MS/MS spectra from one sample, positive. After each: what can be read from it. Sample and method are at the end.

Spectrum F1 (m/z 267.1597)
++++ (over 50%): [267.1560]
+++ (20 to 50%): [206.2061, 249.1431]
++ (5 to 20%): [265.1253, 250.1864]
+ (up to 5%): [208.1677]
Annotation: Ion formula probably C15H23O4+. This scan alone may not settle the call. Eluted at 535 s.

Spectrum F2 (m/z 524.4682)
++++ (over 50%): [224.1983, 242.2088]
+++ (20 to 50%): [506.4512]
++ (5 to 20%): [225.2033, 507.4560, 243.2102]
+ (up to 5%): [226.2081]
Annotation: Ion formula probably C32H62NO4+. This scan alone may not settle the call. Some main peaks are unassigned, so the spectrum may be mixed. Eluted at 536 s.

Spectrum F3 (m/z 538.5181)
++++ (over 50%): [538.5164 [C34H68NO3+ precursor], 256.2645 [C16H34NO+]]
+++ (20 to 50%): [282.2820 [C18H36NO+], 520.4929]
++ (5 to 20%): [521.4879 [C34H65O3+ loss of NH3], 283.2815, 257.2726, 265.2349, 111.1130, 522.4904, 256.2046, 521.2874, 294.7789, 109.0911]
+ (up to 5%): [181.1560, 191.1698, 142.0913, 398.2868, 125.0991, 247.2233, 300.2874 [C18H38NO2+], 324.3054, 280.2215, 355.2395, 257.2295, 268.2938, 519.3640, 179.1469, 238.2229, 258.2489, 151.1526, 195.1382 [C12H19O2+], 534.3157, 285.2528, 433.9124, 349.2448]
Annotation: Likely the lipid Cer 34:1;O2 (C34H67NO3, [M+H]+). Eluted at 558 s.

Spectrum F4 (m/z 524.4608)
++++ (over 50%): [241.1784 [C14H25O3+], 463.4106 [C30H55O3+ loss of C2H7NO], 505.4249, 506.4253, 224.1997 [C14H26NO+], 181.1599 [C12H21O+]]
+++ (20 to 50%): [247.2403 [C18H31+], 487.4120, 187.1525, 224.1699, 95.0883, 242.2095 [C14H28NO2+], 242.1905 [C17H24N+], 121.0995 [C9H13+], 463.3627, 464.3822, 163.1091, 163.1368, 107.0707 [C4H11O3+], 205.1617, 265.2375]
++ (5 to 20%): [123.0993, 143.1145, 445.3950, 446.4014 [C29H52NO2+ loss of C3H10O2], 505.3507, 211.1903, 259.1857, 488.4203, 507.3640, 243.2001, 464.4309, 223.1623, 91.0525 [C7H7+], 131.0807, 137.1396]
Annotation: Tentatively the lipid Cer 32:2;O3 (C32H61NO4, [M+H]+). This scan alone may not settle the call. Eluted at 542 s.

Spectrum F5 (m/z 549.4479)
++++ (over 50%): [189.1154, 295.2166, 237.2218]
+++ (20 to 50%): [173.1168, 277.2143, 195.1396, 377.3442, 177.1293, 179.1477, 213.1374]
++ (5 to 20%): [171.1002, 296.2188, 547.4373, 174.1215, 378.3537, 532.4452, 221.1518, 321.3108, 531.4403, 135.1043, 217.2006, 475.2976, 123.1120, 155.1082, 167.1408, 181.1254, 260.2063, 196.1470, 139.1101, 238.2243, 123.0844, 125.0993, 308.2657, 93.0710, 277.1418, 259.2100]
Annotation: Ion formula probably C32H62NaO5+. This ion alone may not settle the call. Eluted at 541 s.

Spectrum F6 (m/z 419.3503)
++++ (over 50%): [419.3474 [C27H47O3+ precursor]]
+++ (20 to 50%): [153.0533 [C8H9O3+]]
+ (up to 5%): [167.0729, 125.0612 [C7H9O2+], 154.0466]
Annotation: Ion formula probably C27H47O3+. This scan alone may not settle the call. Eluted at 545 s.

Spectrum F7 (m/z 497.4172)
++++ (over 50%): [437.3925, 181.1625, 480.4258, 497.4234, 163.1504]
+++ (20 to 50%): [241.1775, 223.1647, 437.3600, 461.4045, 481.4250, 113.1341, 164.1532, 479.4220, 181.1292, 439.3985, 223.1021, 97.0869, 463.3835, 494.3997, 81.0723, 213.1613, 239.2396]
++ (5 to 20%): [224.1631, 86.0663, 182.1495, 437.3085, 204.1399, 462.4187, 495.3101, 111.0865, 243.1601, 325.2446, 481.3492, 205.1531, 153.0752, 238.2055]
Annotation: Ion formula probably C30H57O5+. This ion alone may not settle the call. Some main peaks are unassigned, so the spectrum may be mixed. Eluted at 542 s.

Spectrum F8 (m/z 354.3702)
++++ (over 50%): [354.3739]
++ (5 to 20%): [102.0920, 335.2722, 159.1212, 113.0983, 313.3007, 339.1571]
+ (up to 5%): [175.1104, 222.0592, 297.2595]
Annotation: Ion formula probably C23H48NO+. This scan alone may not settle the call. Eluted at 554 s.

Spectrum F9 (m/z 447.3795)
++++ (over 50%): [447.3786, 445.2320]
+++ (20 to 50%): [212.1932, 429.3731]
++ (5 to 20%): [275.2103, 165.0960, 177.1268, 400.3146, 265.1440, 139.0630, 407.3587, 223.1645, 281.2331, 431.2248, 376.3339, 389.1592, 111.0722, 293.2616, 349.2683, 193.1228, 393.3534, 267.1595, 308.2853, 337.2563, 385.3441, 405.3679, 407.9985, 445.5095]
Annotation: Neutral losses: H2O to 429.3731, C2H2O to 405.3679. Eluted at 535 s.

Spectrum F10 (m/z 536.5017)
++++ (over 50%): [536.4976 [C34H66NO3+ precursor]]
+++ (20 to 50%): [518.4971 [C34H64NO2+ loss of H2O], 282.2830, 254.2453 [C16H32NO+]]
++ (5 to 20%): [519.4948, 247.2403 [C18H31+], 283.2789, 265.2527 [C18H33O+], 300.2919 [C18H38NO2+]]
+ (up to 5%): [519.4382, 237.2240 [C16H29O+], 114.0933, 163.1410, 181.1557, 282.2236, 253.1965 [C19H25+], 502.4767, 255.2609, 264.2308 [C17H30NO+], 323.2858, 520.4761 [C33H62NO3+ loss of CH4], 177.1657 [C13H21+], 284.2979 [C18H38NO+], 111.1122, 295.2654 [C19H35O2+], 220.2064 [C15H26N+], 501.4429, 534.4680, 128.0877, 235.2263, 500.4958, 96.0514, 123.1150, 518.3507, 408.3887, 97.1053]
Annotation: Likely the lipid Cer 34:2;O2 (C34H65NO3, [M+H]+). Eluted at 534 s.

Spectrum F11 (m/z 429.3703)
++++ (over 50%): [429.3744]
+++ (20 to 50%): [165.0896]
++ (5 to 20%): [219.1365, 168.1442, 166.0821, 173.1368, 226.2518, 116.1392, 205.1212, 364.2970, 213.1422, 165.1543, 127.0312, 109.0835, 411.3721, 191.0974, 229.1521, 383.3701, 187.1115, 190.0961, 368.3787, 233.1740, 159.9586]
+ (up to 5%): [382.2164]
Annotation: Ion formula probably C29H49O2+. Eluted at 550 s.

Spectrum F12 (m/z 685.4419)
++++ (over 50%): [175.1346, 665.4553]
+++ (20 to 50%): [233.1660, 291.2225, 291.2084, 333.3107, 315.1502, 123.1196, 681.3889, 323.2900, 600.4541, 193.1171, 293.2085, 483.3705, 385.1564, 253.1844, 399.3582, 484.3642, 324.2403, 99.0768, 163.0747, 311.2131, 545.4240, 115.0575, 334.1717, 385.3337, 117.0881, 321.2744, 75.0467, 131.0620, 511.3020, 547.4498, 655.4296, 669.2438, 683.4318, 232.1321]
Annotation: Ion formula probably C42H63NaO4P+. This ion alone may not settle the call. Eluted at 536 s.

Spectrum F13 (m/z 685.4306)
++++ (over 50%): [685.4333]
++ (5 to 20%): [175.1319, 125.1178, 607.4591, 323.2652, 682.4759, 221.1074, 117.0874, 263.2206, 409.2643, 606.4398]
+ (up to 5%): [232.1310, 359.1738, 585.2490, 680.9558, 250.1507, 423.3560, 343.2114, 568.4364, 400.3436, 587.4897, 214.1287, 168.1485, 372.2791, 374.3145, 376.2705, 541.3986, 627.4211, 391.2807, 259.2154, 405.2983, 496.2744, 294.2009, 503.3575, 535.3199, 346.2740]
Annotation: Ion formula probably C42H63NaO4P+. This ion alone may not settle the call. Eluted at 540 s.

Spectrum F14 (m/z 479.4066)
++++ (over 50%): [179.1419 [C12H19O+], 215.1626 [C12H23O3+], 479.4068 [C30H55O4+ precursor], 197.1526 [C12H21O2+]]
+++ (20 to 50%): [161.1328 [C12H17+], 265.2563]
++ (5 to 20%): [95.0858 [C7H11+], 283.2625 [C18H35O2+ loss of C12H20O2], 180.1455, 216.1687, 198.1542, 162.1343, 266.2508, 119.0874 [C9H11+], 461.3975 [C30H53O3+ loss of H2O], 247.2424 [C18H31+], 137.1321 [C10H17+], 121.0996 [C9H13+], 97.1001 [C7H13+], 135.1063, 133.1060]
+ (up to 5%): [215.1024]
Annotation: C30H55O4+; most likely C30H54O4 as [M+H]+. No structure assigned. Eluted at 544 s.
Candidates for C30H54O4 [M+H]+, with the chance of each: CCCCCCCCC=CCCCCCCCC(=O)OCCCCCCCCC1CCC(=O)O1 (in silico) (0.06) | CCCCCCCCC=CCCCCCCCC(=O)OC(CCCCCC)CC1CCC(=O)O1 (in silico) (0.04) | CCCCCCCCC=CCCCCCCCC(=O)OC1CC(=O)OC(CCCCCCC)C1 (in silico) (0.03) | none of these (0.87)

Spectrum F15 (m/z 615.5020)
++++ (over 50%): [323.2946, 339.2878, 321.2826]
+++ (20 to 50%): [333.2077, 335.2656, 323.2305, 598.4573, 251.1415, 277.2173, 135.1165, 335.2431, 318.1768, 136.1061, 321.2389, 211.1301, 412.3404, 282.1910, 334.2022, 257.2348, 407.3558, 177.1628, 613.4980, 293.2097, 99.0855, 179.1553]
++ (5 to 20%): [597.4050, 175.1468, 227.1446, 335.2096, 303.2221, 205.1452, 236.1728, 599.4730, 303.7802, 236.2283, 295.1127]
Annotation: Ion formula probably C39H67O5+. This scan alone may not settle the call. Eluted at 541 s.

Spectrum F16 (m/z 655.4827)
++++ (over 50%): [655.4845 [C34H68N2NaO8+ precursor]]
++ (5 to 20%): [317.2075, 173.1089 [C11H13N2+], 653.4382, 317.1400, 653.5031, 337.0700, 223.1586, 337.1144, 187.1594, 220.1720 [C14H22NO+]]
+ (up to 5%): [636.5073, 338.1171, 599.5218, 327.2362, 370.2873, 227.1676, 395.2846 [C20H40N2NaO4+], 213.1407 [C14H17N2+], 319.2268, 330.2779, 262.2393 [C14H32NO3+], 635.5736, 375.2574, 621.4332, 366.3025 [C22H40NO3+], 448.3434 [C25H47NNaO4+], 224.1887, 339.0904, 653.5469, 251.2480, 303.1667, 452.3994, 617.4818, 122.0556, 339.1814]
Annotation: Ion formula probably C34H68N2NaO8+. This ion alone may not settle the call. Eluted at 563 s.

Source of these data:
Species: Homo sapiens
Instrument: maXis
Preparation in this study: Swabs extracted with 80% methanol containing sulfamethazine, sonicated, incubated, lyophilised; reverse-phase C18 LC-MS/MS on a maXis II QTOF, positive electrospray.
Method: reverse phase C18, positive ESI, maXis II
Treatment: decomposition of donor body outdoors
Clinical group: deceased
Material: skin swab
Extract: 80% methanol
Project: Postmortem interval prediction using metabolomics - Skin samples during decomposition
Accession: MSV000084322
